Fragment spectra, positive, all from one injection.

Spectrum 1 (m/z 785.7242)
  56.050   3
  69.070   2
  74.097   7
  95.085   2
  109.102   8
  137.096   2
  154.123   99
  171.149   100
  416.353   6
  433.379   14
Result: Fragments with one fitting formula: 171.149 C9H19N2O+, 154.123 C9H16NO+, 109.102 C8H13+, 74.097 C4H12N+. Eluted at 12.8 min.

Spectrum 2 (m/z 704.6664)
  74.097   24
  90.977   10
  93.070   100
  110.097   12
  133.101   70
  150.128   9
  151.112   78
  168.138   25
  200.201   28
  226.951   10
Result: Tentative formulas, best first: C44H86N3O3+ (60% of fragment height). If right, neutral C44H85N3O3, [M+H]+. If C44H86N3O3+: peaks explained: 200.201 C12H26NO+, 168.138 C10H18NO+, 151.112 C10H15O+, 150.128 C10H16N+, 133.101 C10H13+, 110.097 C7H12N+, 93.070 C7H9+, 74.097 C4H12N+. Eluted at 13.2 min.

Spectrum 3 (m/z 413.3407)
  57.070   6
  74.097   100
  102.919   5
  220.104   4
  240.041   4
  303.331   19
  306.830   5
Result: Fragments with one fitting formula: 74.097 C4H12N+, 57.070 C4H9+. Eluted at 13.5 min.

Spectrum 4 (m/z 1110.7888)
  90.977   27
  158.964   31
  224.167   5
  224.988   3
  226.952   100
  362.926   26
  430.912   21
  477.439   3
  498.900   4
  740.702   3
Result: Likely salt cluster ion: C16H12O28F6Na15+. Confidence 0.89. Eluted at 13.6 min.

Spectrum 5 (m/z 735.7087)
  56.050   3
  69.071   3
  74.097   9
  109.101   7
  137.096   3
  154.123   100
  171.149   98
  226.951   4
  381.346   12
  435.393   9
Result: Fragments with one fitting formula: 171.149 C9H19N2O+, 154.123 C9H16NO+, 109.101 C8H13+, 74.097 C4H12N+. Tentative formulas, best first: C45H91N4O3+ (60% of fragment height). Eluted at 13.7 min.

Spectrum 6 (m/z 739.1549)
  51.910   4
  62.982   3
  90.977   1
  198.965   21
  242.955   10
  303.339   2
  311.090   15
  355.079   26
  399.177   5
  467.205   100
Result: Tentative formulas, best first: C22H36N4O22P+ (80% of fragment height). Eluted at 13.8 min.

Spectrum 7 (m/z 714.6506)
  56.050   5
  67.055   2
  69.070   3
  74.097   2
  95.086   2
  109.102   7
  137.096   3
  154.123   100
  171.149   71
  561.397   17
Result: Fragments with one fitting formula: 171.149 C9H19N2O+, 154.123 C9H16NO+, 109.102 C8H13+. Tentative formulas, best first: C45H84N3O3+ (83% of fragment height). Eluted at 13.9 min.

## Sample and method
Instrument: Q Exactive HF
Study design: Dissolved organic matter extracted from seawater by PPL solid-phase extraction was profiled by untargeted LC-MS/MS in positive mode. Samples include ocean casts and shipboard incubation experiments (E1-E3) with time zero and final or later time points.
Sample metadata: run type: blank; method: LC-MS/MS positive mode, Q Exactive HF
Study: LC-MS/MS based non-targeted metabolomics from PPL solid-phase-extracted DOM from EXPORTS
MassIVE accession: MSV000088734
